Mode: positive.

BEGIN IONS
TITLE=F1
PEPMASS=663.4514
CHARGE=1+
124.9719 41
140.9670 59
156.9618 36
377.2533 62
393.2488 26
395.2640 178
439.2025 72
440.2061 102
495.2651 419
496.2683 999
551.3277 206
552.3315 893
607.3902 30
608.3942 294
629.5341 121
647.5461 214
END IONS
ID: [M+H]+ of C42H63O4P, probably Tris(2,4-di-tert-butylphenyl)phosphate, CC(C)(C)c1ccc(OP(=O)(Oc2ccc(C(C)(C)C)cc2C(C)(C)C)Oc2ccc(C(C)(C)C)cc2C(C)(C)C)c(C(C)(C)C)c1. Observed at 23.6 min.

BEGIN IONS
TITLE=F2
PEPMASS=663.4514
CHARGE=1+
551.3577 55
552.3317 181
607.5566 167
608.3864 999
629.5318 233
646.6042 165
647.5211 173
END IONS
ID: The ion is C42H64O4P+. This scan alone may not settle the call. Much of the strong signal is not assigned to this ion. Observed at 23.6 min.

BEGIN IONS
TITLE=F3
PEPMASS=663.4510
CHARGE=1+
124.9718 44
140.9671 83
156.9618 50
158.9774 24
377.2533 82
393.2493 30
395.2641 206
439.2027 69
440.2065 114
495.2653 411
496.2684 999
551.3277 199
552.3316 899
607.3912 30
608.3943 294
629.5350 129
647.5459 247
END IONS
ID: [M+H]+ of C42H63O4P, probably Tris(2,4-di-tert-butylphenyl)phosphate, CC(C)(C)c1ccc(OP(=O)(Oc2ccc(C(C)(C)C)cc2C(C)(C)C)Oc2ccc(C(C)(C)C)cc2C(C)(C)C)c(C(C)(C)C)c1. Observed at 23.8 min.

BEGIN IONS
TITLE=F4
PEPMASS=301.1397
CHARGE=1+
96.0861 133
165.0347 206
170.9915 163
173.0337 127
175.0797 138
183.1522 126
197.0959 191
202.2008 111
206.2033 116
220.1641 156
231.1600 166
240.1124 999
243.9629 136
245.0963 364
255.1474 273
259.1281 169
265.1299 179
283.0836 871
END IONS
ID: The ion is C16H22NaO4+. This ion alone may not settle the call. Observed at 24.0 min.

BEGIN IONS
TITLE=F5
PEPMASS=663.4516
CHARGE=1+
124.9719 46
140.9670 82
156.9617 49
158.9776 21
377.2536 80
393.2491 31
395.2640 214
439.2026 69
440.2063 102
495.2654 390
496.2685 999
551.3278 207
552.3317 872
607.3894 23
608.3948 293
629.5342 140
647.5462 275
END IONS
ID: [M+H]+ of C42H63O4P, probably Tris(2,4-di-tert-butylphenyl)phosphate, CC(C)(C)c1ccc(OP(=O)(Oc2ccc(C(C)(C)C)cc2C(C)(C)C)Oc2ccc(C(C)(C)C)cc2C(C)(C)C)c(C(C)(C)C)c1. Observed at 24.0 min.

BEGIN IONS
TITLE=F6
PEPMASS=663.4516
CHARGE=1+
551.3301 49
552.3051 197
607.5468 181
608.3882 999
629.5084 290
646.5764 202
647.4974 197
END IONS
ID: The ion is C42H64O4P+. This scan alone may not settle the call. Much of the strong signal is not assigned to this ion. Observed at 24.0 min.

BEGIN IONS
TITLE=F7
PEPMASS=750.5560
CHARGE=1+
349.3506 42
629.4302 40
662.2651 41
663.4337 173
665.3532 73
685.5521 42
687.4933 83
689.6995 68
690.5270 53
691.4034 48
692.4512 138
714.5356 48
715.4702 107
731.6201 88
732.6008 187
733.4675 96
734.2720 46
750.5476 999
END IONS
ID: Neutral losses: 2 H2O to 714.5356. Observed at 24.1 min.

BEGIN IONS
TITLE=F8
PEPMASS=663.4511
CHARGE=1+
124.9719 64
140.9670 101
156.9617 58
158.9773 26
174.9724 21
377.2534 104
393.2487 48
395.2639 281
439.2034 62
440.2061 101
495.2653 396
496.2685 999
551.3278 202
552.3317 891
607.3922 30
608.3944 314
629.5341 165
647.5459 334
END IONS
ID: [M+H]+ of C42H63O4P, probably Tris(2,4-di-tert-butylphenyl)phosphate, CC(C)(C)c1ccc(OP(=O)(Oc2ccc(C(C)(C)C)cc2C(C)(C)C)Oc2ccc(C(C)(C)C)cc2C(C)(C)C)c(C(C)(C)C)c1. Much of the strong signal is not assigned to this ion. Observed at 24.3 min.

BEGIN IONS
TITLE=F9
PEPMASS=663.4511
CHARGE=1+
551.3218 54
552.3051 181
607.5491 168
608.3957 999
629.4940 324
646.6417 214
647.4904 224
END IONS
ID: The ion is C42H64O4P+. This scan alone may not settle the call. Much of the strong signal is not assigned to this ion. Observed at 24.3 min.

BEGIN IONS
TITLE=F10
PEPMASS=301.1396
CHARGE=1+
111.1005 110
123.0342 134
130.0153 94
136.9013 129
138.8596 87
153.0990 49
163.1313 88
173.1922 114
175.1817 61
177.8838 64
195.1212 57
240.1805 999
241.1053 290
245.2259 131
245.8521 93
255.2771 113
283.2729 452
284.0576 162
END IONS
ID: The ion is C16H22NaO4+. This ion alone may not settle the call. Observed at 24.4 min.

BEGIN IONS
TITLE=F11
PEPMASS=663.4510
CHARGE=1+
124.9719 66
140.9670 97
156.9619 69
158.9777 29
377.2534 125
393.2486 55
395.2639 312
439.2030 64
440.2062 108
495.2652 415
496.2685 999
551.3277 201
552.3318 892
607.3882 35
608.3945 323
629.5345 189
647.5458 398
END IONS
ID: Ion formula probably C42H64O4P+. Much of the strong signal is not assigned to this ion. Observed at 24.5 min.

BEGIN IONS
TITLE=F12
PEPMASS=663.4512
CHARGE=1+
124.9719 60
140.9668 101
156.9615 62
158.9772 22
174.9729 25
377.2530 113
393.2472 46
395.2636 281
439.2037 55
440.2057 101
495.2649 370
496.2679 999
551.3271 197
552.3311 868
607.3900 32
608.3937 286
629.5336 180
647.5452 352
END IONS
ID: Ion formula probably C42H64O4P+. Much of the strong signal is not assigned to this ion. Observed at 24.7 min.

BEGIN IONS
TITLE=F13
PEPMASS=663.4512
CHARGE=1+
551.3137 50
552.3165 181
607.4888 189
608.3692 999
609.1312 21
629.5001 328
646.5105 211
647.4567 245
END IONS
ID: Ion formula probably C42H64O4P+. This scan alone may not settle the call. Much of the strong signal is not assigned to this ion. Observed at 24.7 min.

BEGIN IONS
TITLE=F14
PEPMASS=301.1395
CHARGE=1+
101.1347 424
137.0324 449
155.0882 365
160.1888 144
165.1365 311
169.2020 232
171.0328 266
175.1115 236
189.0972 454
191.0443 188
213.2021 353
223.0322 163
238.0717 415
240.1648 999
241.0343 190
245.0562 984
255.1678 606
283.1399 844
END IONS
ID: Ion formula probably C16H22NaO4+. This scan alone may not settle the call. Observed at 24.9 min.

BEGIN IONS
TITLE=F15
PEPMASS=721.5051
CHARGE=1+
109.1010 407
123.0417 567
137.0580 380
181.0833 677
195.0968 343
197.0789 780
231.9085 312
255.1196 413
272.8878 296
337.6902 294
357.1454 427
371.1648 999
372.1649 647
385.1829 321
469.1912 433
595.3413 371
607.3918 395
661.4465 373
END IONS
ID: By mass alone: 109.1010 C8H13+. Observed at 24.9 min.

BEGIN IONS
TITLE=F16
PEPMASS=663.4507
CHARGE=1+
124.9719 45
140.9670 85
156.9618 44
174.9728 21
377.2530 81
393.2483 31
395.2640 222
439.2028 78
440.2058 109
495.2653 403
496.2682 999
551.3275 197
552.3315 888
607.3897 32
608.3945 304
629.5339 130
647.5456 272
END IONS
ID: [M+H]+ of C42H63O4P, probably Tris(2,4-di-tert-butylphenyl)phosphate, CC(C)(C)c1ccc(OP(=O)(Oc2ccc(C(C)(C)C)cc2C(C)(C)C)Oc2ccc(C(C)(C)C)cc2C(C)(C)C)c(C(C)(C)C)c1. Observed at 24.9 min.

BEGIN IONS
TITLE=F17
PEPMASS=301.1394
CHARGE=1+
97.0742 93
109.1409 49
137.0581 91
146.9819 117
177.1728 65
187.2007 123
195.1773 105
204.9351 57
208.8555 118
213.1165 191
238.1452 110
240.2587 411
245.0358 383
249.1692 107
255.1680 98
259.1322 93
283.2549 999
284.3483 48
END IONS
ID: Ion formula probably C16H22NaO4+. This scan alone may not settle the call. Observed at 25.1 min.

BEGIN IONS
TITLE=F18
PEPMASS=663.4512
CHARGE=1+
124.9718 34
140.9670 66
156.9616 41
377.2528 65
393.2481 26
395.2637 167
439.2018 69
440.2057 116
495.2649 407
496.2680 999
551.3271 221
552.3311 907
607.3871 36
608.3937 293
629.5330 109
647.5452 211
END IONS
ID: [M+H]+ of C42H63O4P, probably Tris(2,4-di-tert-butylphenyl)phosphate, CC(C)(C)c1ccc(OP(=O)(Oc2ccc(C(C)(C)C)cc2C(C)(C)C)Oc2ccc(C(C)(C)C)cc2C(C)(C)C)c(C(C)(C)C)c1. Observed at 25.2 min.

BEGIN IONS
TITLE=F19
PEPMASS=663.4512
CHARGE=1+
551.3318 54 C34H48O4P+
552.3225 192
607.6373 201
608.4131 999
629.5169 204
646.6038 135
647.4955 164
END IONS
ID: [M+H]+ of C42H63O4P, probably Tris(2,4-di-tert-butylphenyl)phosphate, CC(C)(C)c1ccc(OP(=O)(Oc2ccc(C(C)(C)C)cc2C(C)(C)C)Oc2ccc(C(C)(C)C)cc2C(C)(C)C)c(C(C)(C)C)c1. Likely class: Organic phosphoric acids and derivatives. This scan alone may not settle the call. Confidence 0.77. Observed at 25.2 min.
Candidates for C42H63O4P [M+H]+, with the chance of each: Tris(2,4-di-tert-butylphenyl)phosphate, CC(C)(C)c1ccc(OP(=O)(Oc2ccc(C(C)(C)C)cc2C(C)(C)C)Oc2ccc(C(C)(C)C)cc2C(C)(C)C)c(C(C)(C)C)c1: 0.77; none of these: 0.23

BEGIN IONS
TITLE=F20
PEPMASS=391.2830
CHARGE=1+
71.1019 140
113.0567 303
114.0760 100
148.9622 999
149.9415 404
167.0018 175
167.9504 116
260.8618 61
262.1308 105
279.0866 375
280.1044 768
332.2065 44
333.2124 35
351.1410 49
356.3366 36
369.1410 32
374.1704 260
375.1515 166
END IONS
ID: Ion formula probably C24H39O4+. This scan alone may not settle the call. Much of the strong signal is not assigned to this ion. Observed at 25.3 min.

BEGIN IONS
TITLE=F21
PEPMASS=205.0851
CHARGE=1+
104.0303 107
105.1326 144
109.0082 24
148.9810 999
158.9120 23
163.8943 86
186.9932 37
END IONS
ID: Ion formula probably C12H13O3+. This scan alone may not settle the call. Much of the strong signal is not assigned to this ion. Observed at 25.3 min.

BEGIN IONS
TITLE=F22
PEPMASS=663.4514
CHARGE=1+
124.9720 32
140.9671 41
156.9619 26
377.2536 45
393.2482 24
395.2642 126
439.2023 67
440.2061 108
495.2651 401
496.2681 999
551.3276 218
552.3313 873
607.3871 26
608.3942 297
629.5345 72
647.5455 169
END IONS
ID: [M+H]+ of C42H63O4P, probably Tris(2,4-di-tert-butylphenyl)phosphate, CC(C)(C)c1ccc(OP(=O)(Oc2ccc(C(C)(C)C)cc2C(C)(C)C)Oc2ccc(C(C)(C)C)cc2C(C)(C)C)c(C(C)(C)C)c1. Observed at 25.4 min.

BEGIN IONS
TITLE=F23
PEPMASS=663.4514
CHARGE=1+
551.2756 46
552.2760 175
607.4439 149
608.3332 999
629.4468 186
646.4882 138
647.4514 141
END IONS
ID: The ion is C42H64O4P+. This scan alone may not settle the call. Much of the strong signal is not assigned to this ion. Observed at 25.5 min.

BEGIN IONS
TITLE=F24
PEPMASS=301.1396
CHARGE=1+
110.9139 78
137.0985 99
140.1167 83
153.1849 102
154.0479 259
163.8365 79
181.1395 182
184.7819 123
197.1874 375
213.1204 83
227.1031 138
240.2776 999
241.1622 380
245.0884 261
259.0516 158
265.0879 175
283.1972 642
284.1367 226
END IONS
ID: Ion formula probably C16H22NaO4+. This scan alone may not settle the call. Observed at 25.5 min.

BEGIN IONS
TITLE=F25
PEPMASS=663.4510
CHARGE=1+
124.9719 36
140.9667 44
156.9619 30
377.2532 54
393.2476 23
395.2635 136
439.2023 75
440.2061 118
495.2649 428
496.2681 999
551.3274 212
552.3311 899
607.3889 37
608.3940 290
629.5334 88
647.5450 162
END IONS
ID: [M+H]+ of C42H63O4P, probably Tris(2,4-di-tert-butylphenyl)phosphate, CC(C)(C)c1ccc(OP(=O)(Oc2ccc(C(C)(C)C)cc2C(C)(C)C)Oc2ccc(C(C)(C)C)cc2C(C)(C)C)c(C(C)(C)C)c1. Observed at 25.7 min.

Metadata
Acquired on: LTQ Velos ETD
Study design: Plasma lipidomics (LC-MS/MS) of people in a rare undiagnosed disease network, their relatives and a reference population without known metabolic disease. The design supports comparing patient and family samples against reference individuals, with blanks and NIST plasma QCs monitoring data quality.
Method: LC-MS/MS lipidomics positive mode
Run type: blank
Title: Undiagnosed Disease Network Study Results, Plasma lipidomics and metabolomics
